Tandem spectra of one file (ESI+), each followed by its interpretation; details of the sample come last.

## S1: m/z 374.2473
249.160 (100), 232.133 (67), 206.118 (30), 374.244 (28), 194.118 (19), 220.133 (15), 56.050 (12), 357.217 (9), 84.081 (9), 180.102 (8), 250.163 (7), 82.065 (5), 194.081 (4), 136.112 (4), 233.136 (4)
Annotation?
Low-mass fragments fit 84.081 C5H10N+, 82.065 C5H8N+, 56.050 C3H6N+. Formula: undetermined. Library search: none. Elutes at 2.8 min.

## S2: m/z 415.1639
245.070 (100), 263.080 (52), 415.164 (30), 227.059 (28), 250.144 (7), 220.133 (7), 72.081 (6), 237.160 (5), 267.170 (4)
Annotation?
Low-mass fragments fit 72.081 C4H10N+. Ranked ion formulas (unconfirmed): C17H27N4O6S+, score 0.13. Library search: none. Elutes at 2.8 min.

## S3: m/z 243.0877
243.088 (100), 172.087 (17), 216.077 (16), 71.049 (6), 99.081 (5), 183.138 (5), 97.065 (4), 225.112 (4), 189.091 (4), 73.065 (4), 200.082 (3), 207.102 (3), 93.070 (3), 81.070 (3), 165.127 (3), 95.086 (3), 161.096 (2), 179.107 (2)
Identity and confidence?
Likely lumichrome, Cc1cc2nc3[nH]c(=O)[nH]c(=O)c3nc2cc1C (C12H10N4O2, [M+H]+). Elutes at 2.7 min.

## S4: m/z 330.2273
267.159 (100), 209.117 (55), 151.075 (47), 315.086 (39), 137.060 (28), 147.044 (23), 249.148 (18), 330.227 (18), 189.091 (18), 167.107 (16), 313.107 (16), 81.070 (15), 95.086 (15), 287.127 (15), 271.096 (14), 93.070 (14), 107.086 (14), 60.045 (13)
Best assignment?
C17H32NO5+; most likely C17H28O5 as [M+NH4]+. No structure assigned. A better scan would help confirm this. Confidence 0.85. Elutes at 2.7 min.
Assigned peaks: 81.070 C6H9+; 93.070 C7H9+; 95.086 C7H11+; 107.086 C8H11+; 137.060 C8H9O2+; 147.044 C9H7O2+; 151.075 C9H11O2+; 167.107 C10H15O2+; 249.148 C15H21O3+ (C2H11NO2 lost); 267.159 C15H23O4+ (C2H9NO lost); 330.227 C17H32NO5+ precursor
Structure candidates for C17H28O5 [M+NH4]+, most likely first: Arteether, CCOC1OC2OC3(C)CCC4C(C)CCC(C1C)C24OO3 0.11; something else 0.89

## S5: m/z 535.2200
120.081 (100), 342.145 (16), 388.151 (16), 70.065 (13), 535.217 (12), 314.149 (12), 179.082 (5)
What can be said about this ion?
Best ion formula, uncertain: C28H31N4O7+. Confidence 0.66. Elutes at 2.9 min.
Assigned peaks: 70.065 C4H8N+; 120.081 C8H10N+; 179.082 C9H11N2O2+; 314.149 C17H20N3O3+; 342.145 C18H20N3O4+; 388.151 C19H22N3O6+; 535.217 C28H31N4O7+ precursor

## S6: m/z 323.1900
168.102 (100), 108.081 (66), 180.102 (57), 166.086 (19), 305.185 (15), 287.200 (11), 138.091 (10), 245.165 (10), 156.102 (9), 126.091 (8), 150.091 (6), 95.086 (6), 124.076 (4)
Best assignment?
Low-mass fragments fit 108.081 C7H10N+, 95.086 C7H11+. Formula: undetermined. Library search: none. Elutes at 2.8 min.

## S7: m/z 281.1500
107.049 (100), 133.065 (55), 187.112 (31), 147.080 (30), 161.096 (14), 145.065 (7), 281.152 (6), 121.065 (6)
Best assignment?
Ranked ion formulas (unconfirmed): C14H21N2O4+, score 0.25. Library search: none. Elutes at 2.8 min.

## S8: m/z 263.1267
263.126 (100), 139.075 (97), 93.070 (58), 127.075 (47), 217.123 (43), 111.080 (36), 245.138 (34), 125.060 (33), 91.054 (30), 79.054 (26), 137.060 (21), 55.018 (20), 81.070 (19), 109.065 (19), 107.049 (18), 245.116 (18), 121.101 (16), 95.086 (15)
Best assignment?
Neutral losses: H2O to 245.116, CH2O2 to 217.123. Ranked ion formulas (unconfirmed): C15H19O4+, score 0.89. Under C15H19O4+: assigned ions: 245.116 C15H17O3+, 217.123 C14H17O2+, 139.075 C8H11O2+, 137.060 C8H9O2+, 127.075 C7H11O2+, 125.060 C7H9O2+, 111.080 C7H11O+, 109.065 C7H9O+, 107.049 C7H7O+, 95.086 C7H11+, 93.070 C7H9+, 91.054 C7H7+, 81.070 C6H9+, 79.054 C6H7+, 55.018 C3H3O+. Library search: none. Elutes at 2.9 min.

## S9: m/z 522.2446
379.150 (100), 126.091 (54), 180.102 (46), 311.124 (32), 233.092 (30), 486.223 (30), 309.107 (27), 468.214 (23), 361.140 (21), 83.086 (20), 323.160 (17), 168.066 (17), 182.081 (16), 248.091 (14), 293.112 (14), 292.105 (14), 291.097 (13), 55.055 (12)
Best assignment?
Neutral losses: 2 H2O to 486.223, 3 H2O to 468.214. Low-mass fragments fit 83.086 C6H11+, 55.055 C4H7+. Formula: undetermined. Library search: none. Elutes at 2.9 min.

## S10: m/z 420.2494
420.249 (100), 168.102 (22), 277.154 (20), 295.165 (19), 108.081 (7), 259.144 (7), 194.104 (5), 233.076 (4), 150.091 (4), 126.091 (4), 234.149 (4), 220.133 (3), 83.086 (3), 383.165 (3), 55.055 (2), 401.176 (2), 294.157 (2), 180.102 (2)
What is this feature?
Best ion formula, uncertain: C22H34N3O5+. A better scan would help confirm this. Confidence 0.75. Elutes at 2.8 min.
Assigned peaks: 55.055 C4H7+; 83.086 C6H11+; 108.081 C7H10N+; 126.091 C7H12NO+; 150.091 C9H12NO+; 168.102 C9H14NO2+; 180.102 C10H14NO2+; 194.104 C10H14N2O2+•; 220.133 C13H18NO2+; 234.149 C14H20NO2+; 259.144 C15H19N2O2+; 277.154 C15H21N2O3+; 295.165 C15H23N2O4+; 420.249 C22H34N3O5+ precursor

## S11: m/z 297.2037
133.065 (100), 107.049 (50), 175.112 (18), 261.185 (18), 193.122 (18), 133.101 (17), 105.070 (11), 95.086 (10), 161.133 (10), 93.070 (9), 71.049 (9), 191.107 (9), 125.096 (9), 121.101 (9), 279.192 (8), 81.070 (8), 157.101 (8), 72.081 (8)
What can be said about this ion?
Best ion formula, uncertain: C17H29O4+. Confidence 0.75. Elutes at 2.9 min.
Assigned peaks: 71.049 C4H7O+; 81.070 C6H9+; 93.070 C7H9+; 95.086 C7H11+; 105.070 C8H9+; 107.049 C7H7O+; 125.096 C8H13O+; 133.065 C9H9O+; 157.101 C12H13+; 161.133 C12H17+; 193.122 C12H17O2+; 261.185 C17H25O2+ (2 H2O lost)

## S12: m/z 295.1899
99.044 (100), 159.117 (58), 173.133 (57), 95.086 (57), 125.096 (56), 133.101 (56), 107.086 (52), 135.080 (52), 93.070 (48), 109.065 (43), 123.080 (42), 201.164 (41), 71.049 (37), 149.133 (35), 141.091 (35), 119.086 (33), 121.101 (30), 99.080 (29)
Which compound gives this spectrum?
C17H27O4+; most likely C17H26O4 as [M+H]+. No structure assigned. Confidence 0.80. Elutes at 2.8 min.
Assigned peaks: 71.049 C4H7O+; 93.070 C7H9+; 95.086 C7H11+; 99.044 C5H7O2+; 99.080 C6H11O+; 107.086 C8H11+; 109.065 C7H9O+; 119.086 C9H11+; 123.080 C8H11O+; 125.096 C8H13O+; 135.080 C9H11O+; 141.091 C8H13O2+; 149.133 C11H17+; 159.117 C12H15+; 173.133 C13H17+; 201.164 C15H21+ (C2H6O4 lost)

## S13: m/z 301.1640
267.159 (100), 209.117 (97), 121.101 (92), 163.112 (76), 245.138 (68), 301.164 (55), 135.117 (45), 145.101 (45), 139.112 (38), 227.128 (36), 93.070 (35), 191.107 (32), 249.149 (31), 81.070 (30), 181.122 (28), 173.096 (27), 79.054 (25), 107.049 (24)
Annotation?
Ion formula C15H25O6+; adduct and structure open. Confidence 0.93. Elutes at 2.7 min.
Assigned peaks: 79.054 C6H7+; 81.070 C6H9+; 93.070 C7H9+; 107.049 C7H7O+; 139.112 C9H15O+; 145.101 C11H13+; 163.112 C11H15O+; 173.096 C12H13O+; 181.122 C11H17O2+; 191.107 C12H15O2+; 209.117 C12H17O3+ (C3H8O3 lost); 227.128 C12H19O4+ (C3H6O2 lost); 245.138 C12H21O5+ (C3H4O lost); 301.164 C15H25O6+ precursor

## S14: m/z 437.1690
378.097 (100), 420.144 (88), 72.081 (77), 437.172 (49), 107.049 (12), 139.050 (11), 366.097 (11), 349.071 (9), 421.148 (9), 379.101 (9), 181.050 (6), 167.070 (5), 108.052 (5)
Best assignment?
Best ion formula, uncertain: C24H25N2O6+. A better scan would help confirm this. Confidence 0.79. Elutes at 2.9 min.
Assigned peaks: 72.081 C4H10N+; 107.049 C7H7O+; 139.050 C6H7N2O2+; 167.070 C9H11O3+; 181.050 C9H9O4+; 349.071 C20H13O6+ (C4H12N2 lost); 366.097 C20H16NO6+ (C4H9N lost); 378.097 C21H16NO6+ (C3H9N lost); 420.144 C24H22NO6+ (NH3 lost); 437.172 C24H25N2O6+ precursor

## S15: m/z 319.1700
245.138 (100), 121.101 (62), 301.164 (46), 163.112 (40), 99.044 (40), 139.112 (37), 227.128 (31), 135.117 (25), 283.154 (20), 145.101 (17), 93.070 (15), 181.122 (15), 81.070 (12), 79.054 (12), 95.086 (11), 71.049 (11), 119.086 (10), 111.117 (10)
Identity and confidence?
Low-mass fragments fit 145.101 C11H13+, 119.086 C9H11+, 111.117 C8H15+, 95.086 C7H11+, 93.070 C7H9+, 81.070 C6H9+, 79.054 C6H7+, 71.049 C4H7O+. Formula: undetermined. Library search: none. Elutes at 2.7 min.

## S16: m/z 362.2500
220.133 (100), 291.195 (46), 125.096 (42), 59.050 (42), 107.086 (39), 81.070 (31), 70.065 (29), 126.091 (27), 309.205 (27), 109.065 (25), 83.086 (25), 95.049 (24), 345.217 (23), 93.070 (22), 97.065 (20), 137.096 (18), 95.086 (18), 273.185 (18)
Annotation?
Low-mass fragments fit 107.086 C8H11+, 95.086 C7H11+, 93.070 C7H9+, 83.086 C6H11+, 81.070 C6H9+, 70.065 C4H8N+, 59.050 C3H7O+. Often a marker: 70.065 (proline immonium); isomers are possible. Formula: undetermined. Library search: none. Elutes at 2.9 min.

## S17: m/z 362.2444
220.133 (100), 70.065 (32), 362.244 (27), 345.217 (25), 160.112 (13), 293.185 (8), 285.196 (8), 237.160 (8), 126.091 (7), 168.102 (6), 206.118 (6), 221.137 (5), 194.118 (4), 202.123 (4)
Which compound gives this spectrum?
Best ion formula, uncertain: C20H32N3O3+. A better scan would help confirm this. Confidence 0.69. Elutes at 2.8 min.
Assigned peaks: 70.065 C4H8N+; 126.091 C7H12NO+; 160.112 C11H14N+; 168.102 C9H14NO2+; 194.118 C11H16NO2+; 202.123 C13H16NO+; 206.118 C12H16NO2+; 220.133 C13H18NO2+; 237.160 C13H21N2O2+; 285.196 C18H25N2O+ (C2H7NO2 lost); 293.185 C16H25N2O3+ (C4H7N lost); 345.217 C20H29N2O3+ (NH3 lost); 362.244 C20H32N3O3+ precursor

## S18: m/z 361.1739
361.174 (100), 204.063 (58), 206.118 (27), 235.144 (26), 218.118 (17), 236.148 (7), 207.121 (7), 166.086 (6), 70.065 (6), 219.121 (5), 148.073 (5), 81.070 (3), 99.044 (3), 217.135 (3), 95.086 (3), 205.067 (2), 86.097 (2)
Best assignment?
Low-mass fragments fit 81.070 C6H9+, 70.065 C4H8N+. Formula: undetermined. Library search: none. Elutes at 2.8 min.

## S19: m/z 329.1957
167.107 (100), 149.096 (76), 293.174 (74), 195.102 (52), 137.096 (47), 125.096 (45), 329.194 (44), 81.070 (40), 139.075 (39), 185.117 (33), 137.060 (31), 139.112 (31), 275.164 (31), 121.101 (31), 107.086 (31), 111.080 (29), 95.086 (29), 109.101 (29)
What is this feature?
C17H29O6+; most likely C17H28O6 as [M+H]+. No structure assigned. Confidence 0.79. Elutes at 2.9 min.
Assigned peaks: 81.070 C6H9+; 95.086 C7H11+; 107.086 C8H11+; 109.101 C8H13+; 111.080 C7H11O+; 125.096 C8H13O+; 137.060 C8H9O2+; 137.096 C9H13O+; 139.075 C8H11O2+; 139.112 C9H15O+; 149.096 C10H13O+; 167.107 C10H15O2+; 185.117 C10H17O3+; 195.102 C11H15O3+; 275.164 C17H23O3+ (3 H2O lost); 293.174 C17H25O4+ (2 H2O lost); 329.194 C17H29O6+ precursor

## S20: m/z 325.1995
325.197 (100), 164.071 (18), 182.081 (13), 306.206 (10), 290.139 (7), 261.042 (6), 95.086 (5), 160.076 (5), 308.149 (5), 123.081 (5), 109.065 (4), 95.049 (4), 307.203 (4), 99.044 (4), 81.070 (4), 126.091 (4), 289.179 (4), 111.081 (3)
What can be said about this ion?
Neutral losses: 2 H2O to 289.179. Low-mass fragments fit 95.086 C7H11+, 81.070 C6H9+. Formula: undetermined. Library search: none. Elutes at 2.7 min.

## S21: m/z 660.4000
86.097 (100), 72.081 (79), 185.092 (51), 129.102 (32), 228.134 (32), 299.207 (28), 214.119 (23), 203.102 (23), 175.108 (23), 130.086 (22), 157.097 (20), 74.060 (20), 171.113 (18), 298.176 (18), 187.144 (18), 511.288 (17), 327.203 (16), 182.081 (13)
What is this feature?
Low-mass fragments fit 86.097 C5H12N+, 74.060 C3H8NO+, 72.081 C4H10N+. Often a marker: 86.097 (leucine or isoleucine immonium); isomers are possible. Formula: undetermined. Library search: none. Elutes at 2.7 min.

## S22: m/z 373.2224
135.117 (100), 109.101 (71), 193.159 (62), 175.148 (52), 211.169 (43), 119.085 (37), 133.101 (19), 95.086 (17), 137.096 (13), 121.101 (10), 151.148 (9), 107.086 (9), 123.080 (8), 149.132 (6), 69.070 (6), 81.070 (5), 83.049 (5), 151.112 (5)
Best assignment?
C19H33O7+; most likely C19H32O7 as [M+H]+. No structure assigned. Likely class: Fatty Acyls. Confidence 0.98. Elutes at 2.7 min.
Assigned peaks: 69.070 C5H9+; 81.070 C6H9+; 83.049 C5H7O+; 95.086 C7H11+; 107.086 C8H11+; 109.101 C8H13+; 119.085 C9H11+; 123.080 C8H11O+; 137.096 C9H13O+; 149.132 C11H17+; 151.112 C10H15O+; 151.148 C11H19+; 175.148 C13H19+; 193.159 C13H21O+; 211.169 C13H23O2+
Structure candidates for C19H32O7 [M+H]+, most likely first: CC1=CC(=O)CC(C)(C)C1CCC(C)OC1OC(CO)C(O)C(O)C1O 0.12; something else 0.88

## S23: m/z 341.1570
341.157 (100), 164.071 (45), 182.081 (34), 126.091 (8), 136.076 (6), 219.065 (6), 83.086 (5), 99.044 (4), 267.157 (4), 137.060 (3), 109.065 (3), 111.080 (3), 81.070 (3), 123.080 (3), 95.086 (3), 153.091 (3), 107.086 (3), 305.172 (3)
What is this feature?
Ion formula C15H26NaO7+; adduct and structure open. This ion alone may not settle the call. Elutes at 2.7 min.

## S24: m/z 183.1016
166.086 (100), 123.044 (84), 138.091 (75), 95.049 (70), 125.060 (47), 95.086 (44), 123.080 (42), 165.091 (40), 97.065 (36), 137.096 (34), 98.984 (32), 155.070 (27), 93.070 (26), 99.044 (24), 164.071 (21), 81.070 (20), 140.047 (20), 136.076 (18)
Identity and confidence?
C10H15O3+; most likely C10H14O3 as [M+H]+. No structure assigned. Confidence 0.75. Elutes at 2.7 min.
Assigned peaks: 81.070 C6H9+; 93.070 C7H9+ (C3H6O3 lost); 95.049 C6H7O+ (C4H8O2 lost); 95.086 C7H11+ (C3H4O3 lost); 97.065 C6H9O+ (C4H6O2 lost); 99.044 C5H7O2+ (C5H8O lost); 123.044 C7H7O2+ (C3H8O lost); 123.080 C8H11O+ (C2H4O2 lost); 125.060 C7H9O2+ (C3H6O lost); 137.096 C9H13O+ (CH2O2 lost); 140.047 C7H8O3+•; 155.070 C8H11O3+ (C2H4 lost); 165.091 C10H13O2+ (H2O lost)
Structure candidates for C10H14O3 [M+H]+, most likely first: Ramulosin, CC1CC2CCCC(O)=C2C(=O)O1 0.05; Xylariolide F, Cc1oc(=O)ccc1CCC(C)O 0.05; something else 0.90

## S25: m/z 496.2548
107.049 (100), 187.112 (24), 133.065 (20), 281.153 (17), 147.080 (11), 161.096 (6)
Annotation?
[M+NH4]+ of C25H34O9; a weak lead is OCC1OC(OC(CCc2ccc(O)cc2)CC(O)CCc2ccc(O)cc2)C(O)C(O)C1O or something close to it. Confidence 0.52. Elutes at 2.8 min.
Assigned peaks: 107.049 C7H7O+; 133.065 C9H9O+; 147.080 C10H11O+; 161.096 C11H13O+; 187.112 C13H15O+
Structure candidates for C25H34O9 [M+NH4]+, most likely first: OCC1OC(OC(CCc2ccc(O)cc2)CC(O)CCc2ccc(O)cc2)C(O)C(O)C1O 0.52; OCC1OC(OC(CCc2ccc(O)cc2)C(O)CCCc2ccc(O)cc2)C(O)C(O)C1O 0.06; something else 0.42

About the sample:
Species: Homo sapiens
MS platform: Q Exactive
Preparation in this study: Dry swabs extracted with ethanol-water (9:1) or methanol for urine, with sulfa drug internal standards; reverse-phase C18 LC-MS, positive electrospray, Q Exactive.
This injection: method: C18 positive ESI, Q Exactive; clinical group: healthy; material: feces; extract: ethanol-water (9:1)
Project: Amerindians UrbanizationGradient
